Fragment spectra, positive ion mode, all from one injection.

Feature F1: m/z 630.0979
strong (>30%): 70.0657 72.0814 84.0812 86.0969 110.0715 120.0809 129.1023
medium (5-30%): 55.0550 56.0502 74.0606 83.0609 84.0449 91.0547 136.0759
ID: Tentative composition C25H26BrClN9O4+. RT 145 s.
Annotated peaks: 55.0550 = C4H7+; 56.0502 = C3H6N+; 70.0657 = C4H8N+; 72.0814 = C4H10N+; 74.0606 = C3H8NO+; 83.0609 = C4H7N2+; 84.0449 = C4H6NO+; 84.0812 = C5H10N+; 86.0969 = C5H12N+; 91.0547 = C7H7+; 110.0715 = C5H8N3+; 120.0809 = C8H10N+; 129.1023 = C6H13N2O+; 136.0759 = C8H10NO+

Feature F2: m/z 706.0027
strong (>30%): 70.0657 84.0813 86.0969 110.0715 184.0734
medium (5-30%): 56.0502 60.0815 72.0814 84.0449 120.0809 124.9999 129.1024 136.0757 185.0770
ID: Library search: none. Formula: undetermined. Fragments with one fitting formula: 120.0809 C8H10N+, 110.0715 C5H8N3+, 86.0969 C5H12N+, 84.0813 C5H10N+, 84.0449 C4H6NO+, 72.0814 C4H10N+, 70.0657 C4H8N+, 60.0815 C3H10N+, 56.0502 C3H6N+. RT 347 s.

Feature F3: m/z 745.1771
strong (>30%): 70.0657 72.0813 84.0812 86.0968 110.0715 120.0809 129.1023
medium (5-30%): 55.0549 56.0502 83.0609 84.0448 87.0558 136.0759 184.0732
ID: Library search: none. Formula: undetermined. Fragments with one fitting formula: 120.0809 C8H10N+, 110.0715 C5H8N3+, 87.0558 C3H7N2O+, 86.0968 C5H12N+, 84.0812 C5H10N+, 84.0448 C4H6NO+, 83.0609 C4H7N2+, 72.0813 C4H10N+, 70.0657 C4H8N+, 56.0502 C3H6N+, 55.0549 C4H7+. RT 163 s.

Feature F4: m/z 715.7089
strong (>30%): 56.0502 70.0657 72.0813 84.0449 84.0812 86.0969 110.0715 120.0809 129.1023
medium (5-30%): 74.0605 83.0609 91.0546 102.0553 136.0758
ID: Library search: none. Formula: undetermined. Fragments with one fitting formula: 120.0809 C8H10N+, 110.0715 C5H8N3+, 102.0553 C4H8NO2+, 91.0546 C7H7+, 86.0969 C5H12N+, 84.0812 C5H10N+, 84.0449 C4H6NO+, 83.0609 C4H7N2+, 74.0605 C3H8NO+, 72.0813 C4H10N+, 70.0657 C4H8N+, 56.0502 C3H6N+. RT 356 s.

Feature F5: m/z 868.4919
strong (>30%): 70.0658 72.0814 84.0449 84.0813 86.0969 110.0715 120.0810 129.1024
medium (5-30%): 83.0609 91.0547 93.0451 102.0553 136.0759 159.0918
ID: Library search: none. Formula: undetermined. Fragments with one fitting formula: 159.0918 C10H11N2+, 120.0810 C8H10N+, 110.0715 C5H8N3+, 102.0553 C4H8NO2+, 93.0451 C5H5N2+, 91.0547 C7H7+, 86.0969 C5H12N+, 84.0813 C5H10N+, 84.0449 C4H6NO+, 83.0609 C4H7N2+, 72.0814 C4H10N+, 70.0658 C4H8N+. RT 156 s.

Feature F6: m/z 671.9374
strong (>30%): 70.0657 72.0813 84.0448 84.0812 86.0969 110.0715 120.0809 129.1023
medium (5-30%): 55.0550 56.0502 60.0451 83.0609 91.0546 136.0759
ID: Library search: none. Formula: undetermined. Fragments with one fitting formula: 120.0809 C8H10N+, 110.0715 C5H8N3+, 91.0546 C7H7+, 86.0969 C5H12N+, 84.0812 C5H10N+, 84.0448 C4H6NO+, 83.0609 C4H7N2+, 72.0813 C4H10N+, 70.0657 C4H8N+, 60.0451 C2H6NO+, 56.0502 C3H6N+, 55.0550 C4H7+. RT 351 s.

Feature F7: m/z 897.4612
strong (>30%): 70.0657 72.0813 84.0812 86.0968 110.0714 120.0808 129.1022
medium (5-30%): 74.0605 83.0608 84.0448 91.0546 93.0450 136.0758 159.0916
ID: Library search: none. Formula: undetermined. Fragments with one fitting formula: 159.0916 C10H11N2+, 120.0808 C8H10N+, 110.0714 C5H8N3+, 93.0450 C5H5N2+, 91.0546 C7H7+, 86.0968 C5H12N+, 84.0812 C5H10N+, 84.0448 C4H6NO+, 83.0608 C4H7N2+, 74.0605 C3H8NO+, 72.0813 C4H10N+, 70.0657 C4H8N+. RT 358 s.

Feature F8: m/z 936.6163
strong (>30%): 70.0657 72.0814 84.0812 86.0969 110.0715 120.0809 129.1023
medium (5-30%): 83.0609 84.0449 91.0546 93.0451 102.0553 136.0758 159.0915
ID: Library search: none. Formula: undetermined. Fragments with one fitting formula: 159.0915 C10H11N2+, 120.0809 C8H10N+, 110.0715 C5H8N3+, 102.0553 C4H8NO2+, 93.0451 C5H5N2+, 91.0546 C7H7+, 86.0969 C5H12N+, 84.0812 C5H10N+, 84.0449 C4H6NO+, 83.0609 C4H7N2+, 72.0814 C4H10N+, 70.0657 C4H8N+. RT 151 s.

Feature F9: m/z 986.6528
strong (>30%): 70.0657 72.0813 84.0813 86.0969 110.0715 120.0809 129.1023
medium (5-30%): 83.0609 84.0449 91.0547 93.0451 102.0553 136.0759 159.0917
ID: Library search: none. Formula: undetermined. Fragments with one fitting formula: 159.0917 C10H11N2+, 120.0809 C8H10N+, 110.0715 C5H8N3+, 102.0553 C4H8NO2+, 93.0451 C5H5N2+, 91.0547 C7H7+, 86.0969 C5H12N+, 84.0813 C5H10N+, 84.0449 C4H6NO+, 83.0609 C4H7N2+, 72.0813 C4H10N+, 70.0657 C4H8N+. RT 347 s.

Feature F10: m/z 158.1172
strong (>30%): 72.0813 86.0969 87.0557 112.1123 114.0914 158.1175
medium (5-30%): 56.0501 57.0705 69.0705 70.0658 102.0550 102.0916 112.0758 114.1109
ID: Likely formula C8H15NO2 ([M+H]+, ion C8H16NO2+). RT 275 s.
Annotated peaks: 56.0501 = C3H6N+; 57.0705 = C4H9+; 69.0705 = C5H9+ (loss of C3H7NO2); 70.0658 = C4H8N+ (loss of C4H8O2); 72.0813 = C4H10N+ (loss of C4H6O2); 86.0969 = C5H12N+ (loss of C3H4O2); 102.0550 = C4H8NO2+ (loss of C4H8); 102.0916 = C5H12NO+ (loss of C3H4O); 112.0758 = C6H10NO+ (loss of C2H6O); 112.1123 = C7H14N+ (loss of CH2O2); 114.0914 = C6H12NO+ (loss of C2H4O); 158.1175 = C8H16NO2+ (precursor)
Possible structures for C8H15NO2 [M+H]+ (probability): 2-(ethenylamino)-4-methylpentanoic acid, C=CNC(CC(C)C)C(=O)O 12%; 2-methyl-4-(2-methylpropyl)-1,3-oxazolidin-5-one, CC(C)CC1NC(C)OC1=O 4%; not listed 84%

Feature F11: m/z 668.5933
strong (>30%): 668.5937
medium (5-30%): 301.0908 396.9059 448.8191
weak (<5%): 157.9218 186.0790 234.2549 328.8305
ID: Ion formula C42H79NNaO3+; adduct and structure open. This ion alone may not settle the call. RT 283 s.

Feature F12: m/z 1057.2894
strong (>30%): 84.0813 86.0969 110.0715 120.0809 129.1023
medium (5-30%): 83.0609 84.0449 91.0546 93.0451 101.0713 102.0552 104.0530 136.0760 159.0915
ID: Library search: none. Formula: undetermined. Fragments with one fitting formula: 159.0915 C10H11N2+, 120.0809 C8H10N+, 110.0715 C5H8N3+, 102.0552 C4H8NO2+, 101.0713 C4H9N2O+, 93.0451 C5H5N2+, 91.0546 C7H7+, 86.0969 C5H12N+, 84.0813 C5H10N+, 84.0449 C4H6NO+, 83.0609 C4H7N2+. RT 153 s.

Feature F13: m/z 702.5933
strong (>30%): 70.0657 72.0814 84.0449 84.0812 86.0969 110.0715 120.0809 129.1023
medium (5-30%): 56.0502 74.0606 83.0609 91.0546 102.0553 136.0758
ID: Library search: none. Formula: undetermined. Fragments with one fitting formula: 120.0809 C8H10N+, 110.0715 C5H8N3+, 102.0553 C4H8NO2+, 91.0546 C7H7+, 86.0969 C5H12N+, 84.0812 C5H10N+, 84.0449 C4H6NO+, 83.0609 C4H7N2+, 74.0606 C3H8NO+, 72.0814 C4H10N+, 70.0657 C4H8N+, 56.0502 C3H6N+. RT 146 s.

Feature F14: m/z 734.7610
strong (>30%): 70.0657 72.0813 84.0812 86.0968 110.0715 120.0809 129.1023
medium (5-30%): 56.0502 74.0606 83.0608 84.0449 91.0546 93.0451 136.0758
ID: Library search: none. Formula: undetermined. Fragments with one fitting formula: 120.0809 C8H10N+, 110.0715 C5H8N3+, 93.0451 C5H5N2+, 91.0546 C7H7+, 86.0968 C5H12N+, 84.0812 C5H10N+, 84.0449 C4H6NO+, 83.0608 C4H7N2+, 74.0606 C3H8NO+, 72.0813 C4H10N+, 70.0657 C4H8N+, 56.0502 C3H6N+. RT 146 s.

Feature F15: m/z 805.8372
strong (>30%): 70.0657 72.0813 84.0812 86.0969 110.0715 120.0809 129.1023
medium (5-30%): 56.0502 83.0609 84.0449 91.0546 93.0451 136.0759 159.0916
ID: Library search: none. Formula: undetermined. Fragments with one fitting formula: 159.0916 C10H11N2+, 120.0809 C8H10N+, 110.0715 C5H8N3+, 93.0451 C5H5N2+, 91.0546 C7H7+, 86.0969 C5H12N+, 84.0812 C5H10N+, 84.0449 C4H6NO+, 83.0609 C4H7N2+, 72.0813 C4H10N+, 70.0657 C4H8N+, 56.0502 C3H6N+. RT 153 s.

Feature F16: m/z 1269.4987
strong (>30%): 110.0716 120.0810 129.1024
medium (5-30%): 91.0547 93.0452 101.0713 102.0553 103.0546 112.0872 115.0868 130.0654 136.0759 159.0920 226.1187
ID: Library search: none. Formula: undetermined. Fragments with one fitting formula: 159.0920 C10H11N2+, 130.0654 C9H8N+, 120.0810 C8H10N+, 115.0868 C5H11N2O+, 103.0546 C8H7+, 102.0553 C4H8NO2+, 101.0713 C4H9N2O+, 93.0452 C5H5N2+, 91.0547 C7H7+. RT 148 s.

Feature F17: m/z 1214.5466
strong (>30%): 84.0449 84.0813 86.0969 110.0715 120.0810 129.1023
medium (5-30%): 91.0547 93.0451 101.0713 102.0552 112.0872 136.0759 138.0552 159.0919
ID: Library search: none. Formula: undetermined. Fragments with one fitting formula: 159.0919 C10H11N2+, 120.0810 C8H10N+, 110.0715 C5H8N3+, 102.0552 C4H8NO2+, 101.0713 C4H9N2O+, 93.0451 C5H5N2+, 91.0547 C7H7+, 86.0969 C5H12N+, 84.0813 C5H10N+, 84.0449 C4H6NO+. RT 155 s.

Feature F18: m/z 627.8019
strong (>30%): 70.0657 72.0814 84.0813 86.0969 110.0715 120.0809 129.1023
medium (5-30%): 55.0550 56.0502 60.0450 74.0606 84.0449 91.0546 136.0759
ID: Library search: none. Formula: undetermined. Fragments with one fitting formula: 120.0809 C8H10N+, 110.0715 C5H8N3+, 91.0546 C7H7+, 86.0969 C5H12N+, 84.0813 C5H10N+, 84.0449 C4H6NO+, 74.0606 C3H8NO+, 72.0814 C4H10N+, 70.0657 C4H8N+, 60.0450 C2H6NO+, 56.0502 C3H6N+, 55.0550 C4H7+. RT 147 s.

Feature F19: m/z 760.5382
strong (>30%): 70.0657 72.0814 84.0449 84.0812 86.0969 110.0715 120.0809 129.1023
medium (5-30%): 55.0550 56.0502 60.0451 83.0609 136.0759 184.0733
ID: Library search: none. Formula: undetermined. Fragments with one fitting formula: 120.0809 C8H10N+, 110.0715 C5H8N3+, 86.0969 C5H12N+, 84.0812 C5H10N+, 84.0449 C4H6NO+, 83.0609 C4H7N2+, 72.0814 C4H10N+, 70.0657 C4H8N+, 60.0451 C2H6NO+, 56.0502 C3H6N+, 55.0550 C4H7+. RT 157 s.

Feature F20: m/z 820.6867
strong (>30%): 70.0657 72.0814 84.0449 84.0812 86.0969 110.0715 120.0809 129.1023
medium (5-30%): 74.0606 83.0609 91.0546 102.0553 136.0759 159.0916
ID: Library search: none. Formula: undetermined. Fragments with one fitting formula: 159.0916 C10H11N2+, 120.0809 C8H10N+, 110.0715 C5H8N3+, 102.0553 C4H8NO2+, 91.0546 C7H7+, 86.0969 C5H12N+, 84.0812 C5H10N+, 84.0449 C4H6NO+, 83.0609 C4H7N2+, 74.0606 C3H8NO+, 72.0814 C4H10N+, 70.0657 C4H8N+. RT 152 s.

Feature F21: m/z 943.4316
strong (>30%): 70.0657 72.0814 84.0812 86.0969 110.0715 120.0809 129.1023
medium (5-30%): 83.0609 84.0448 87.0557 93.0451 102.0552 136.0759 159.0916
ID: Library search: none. Formula: undetermined. Fragments with one fitting formula: 159.0916 C10H11N2+, 120.0809 C8H10N+, 110.0715 C5H8N3+, 102.0552 C4H8NO2+, 93.0451 C5H5N2+, 87.0557 C3H7N2O+, 86.0969 C5H12N+, 84.0812 C5H10N+, 84.0448 C4H6NO+, 83.0609 C4H7N2+, 72.0814 C4H10N+, 70.0657 C4H8N+. RT 350 s.

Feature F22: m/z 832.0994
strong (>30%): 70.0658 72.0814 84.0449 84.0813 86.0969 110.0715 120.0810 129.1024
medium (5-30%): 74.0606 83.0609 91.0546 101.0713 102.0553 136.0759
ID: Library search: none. Formula: undetermined. Fragments with one fitting formula: 120.0810 C8H10N+, 110.0715 C5H8N3+, 102.0553 C4H8NO2+, 101.0713 C4H9N2O+, 91.0546 C7H7+, 86.0969 C5H12N+, 84.0813 C5H10N+, 84.0449 C4H6NO+, 83.0609 C4H7N2+, 74.0606 C3H8NO+, 72.0814 C4H10N+, 70.0658 C4H8N+. RT 148 s.

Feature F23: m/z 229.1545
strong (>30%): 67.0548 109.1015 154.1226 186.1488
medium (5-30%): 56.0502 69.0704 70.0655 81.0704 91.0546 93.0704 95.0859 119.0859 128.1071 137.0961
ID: Tentative composition C11H21N2O3+. This spectrum alone may not be enough to confirm it. RT 145 s.
Annotated peaks: 56.0502 = C3H6N+; 67.0548 = C5H7+; 69.0704 = C5H9+; 70.0655 = C4H8N+; 81.0704 = C6H9+; 91.0546 = C7H7+; 93.0704 = C7H9+; 95.0859 = C7H11+; 109.1015 = C8H13+; 119.0859 = C9H11+; 128.1071 = C7H14NO+; 137.0961 = C9H13O+ (loss of C2H8N2O2); 154.1226 = C9H16NO+ (loss of C2H5NO2); 186.1488 = C10H20NO2+ (loss of HNCO)
Possible structures for C11H20N2O3 [M+H]+ (probability): Desthiobiotin methyl ester, COC(=O)CCCCCC1NC(=O)NC1C 16%; not listed 84%

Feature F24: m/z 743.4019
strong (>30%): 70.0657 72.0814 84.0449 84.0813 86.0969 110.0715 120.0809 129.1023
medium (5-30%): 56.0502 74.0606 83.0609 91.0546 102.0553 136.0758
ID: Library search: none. Formula: undetermined. Fragments with one fitting formula: 120.0809 C8H10N+, 110.0715 C5H8N3+, 102.0553 C4H8NO2+, 91.0546 C7H7+, 86.0969 C5H12N+, 84.0813 C5H10N+, 84.0449 C4H6NO+, 83.0609 C4H7N2+, 74.0606 C3H8NO+, 72.0814 C4H10N+, 70.0657 C4H8N+, 56.0502 C3H6N+. RT 147 s.

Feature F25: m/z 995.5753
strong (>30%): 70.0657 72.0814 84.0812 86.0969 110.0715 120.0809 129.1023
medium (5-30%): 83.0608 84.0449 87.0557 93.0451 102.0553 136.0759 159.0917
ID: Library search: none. Formula: undetermined. Fragments with one fitting formula: 159.0917 C10H11N2+, 120.0809 C8H10N+, 110.0715 C5H8N3+, 102.0553 C4H8NO2+, 93.0451 C5H5N2+, 87.0557 C3H7N2O+, 86.0969 C5H12N+, 84.0812 C5H10N+, 84.0449 C4H6NO+, 83.0608 C4H7N2+, 72.0814 C4H10N+, 70.0657 C4H8N+. RT 352 s.

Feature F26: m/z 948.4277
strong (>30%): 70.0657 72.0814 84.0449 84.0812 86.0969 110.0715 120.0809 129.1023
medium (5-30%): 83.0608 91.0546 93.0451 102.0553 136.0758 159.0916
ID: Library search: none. Formula: undetermined. Fragments with one fitting formula: 159.0916 C10H11N2+, 120.0809 C8H10N+, 110.0715 C5H8N3+, 102.0553 C4H8NO2+, 93.0451 C5H5N2+, 91.0546 C7H7+, 86.0969 C5H12N+, 84.0812 C5H10N+, 84.0449 C4H6NO+, 83.0608 C4H7N2+, 72.0814 C4H10N+, 70.0657 C4H8N+. RT 156 s.

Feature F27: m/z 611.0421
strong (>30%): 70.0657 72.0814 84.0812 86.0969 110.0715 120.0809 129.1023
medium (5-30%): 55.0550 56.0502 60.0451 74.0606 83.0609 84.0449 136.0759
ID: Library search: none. Formula: undetermined. Fragments with one fitting formula: 120.0809 C8H10N+, 110.0715 C5H8N3+, 86.0969 C5H12N+, 84.0812 C5H10N+, 84.0449 C4H6NO+, 83.0609 C4H7N2+, 74.0606 C3H8NO+, 72.0814 C4H10N+, 70.0657 C4H8N+, 60.0451 C2H6NO+, 56.0502 C3H6N+, 55.0550 C4H7+. RT 351 s.

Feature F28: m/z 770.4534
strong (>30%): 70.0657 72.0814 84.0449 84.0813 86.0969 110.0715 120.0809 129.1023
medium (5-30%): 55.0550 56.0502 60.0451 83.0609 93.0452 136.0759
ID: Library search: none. Formula: undetermined. Fragments with one fitting formula: 120.0809 C8H10N+, 110.0715 C5H8N3+, 93.0452 C5H5N2+, 86.0969 C5H12N+, 84.0813 C5H10N+, 84.0449 C4H6NO+, 83.0609 C4H7N2+, 72.0814 C4H10N+, 70.0657 C4H8N+, 60.0451 C2H6NO+, 56.0502 C3H6N+, 55.0550 C4H7+. RT 148 s.

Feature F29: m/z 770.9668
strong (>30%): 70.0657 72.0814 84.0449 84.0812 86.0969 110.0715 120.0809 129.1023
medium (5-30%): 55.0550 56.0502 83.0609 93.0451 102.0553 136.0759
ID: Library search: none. Formula: undetermined. Fragments with one fitting formula: 120.0809 C8H10N+, 110.0715 C5H8N3+, 102.0553 C4H8NO2+, 93.0451 C5H5N2+, 86.0969 C5H12N+, 84.0812 C5H10N+, 84.0449 C4H6NO+, 83.0609 C4H7N2+, 72.0814 C4H10N+, 70.0657 C4H8N+, 56.0502 C3H6N+, 55.0550 C4H7+. RT 152 s.

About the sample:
Source: Golden Syrian hamster
Instrument: Q Exactive Plus
Preparation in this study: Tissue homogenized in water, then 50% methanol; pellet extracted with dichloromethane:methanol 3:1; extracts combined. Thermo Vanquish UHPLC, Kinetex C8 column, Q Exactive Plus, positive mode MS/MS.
Treatment: no antibiotics
Health: infected with Leishmania donovani
Material: spleen
Method: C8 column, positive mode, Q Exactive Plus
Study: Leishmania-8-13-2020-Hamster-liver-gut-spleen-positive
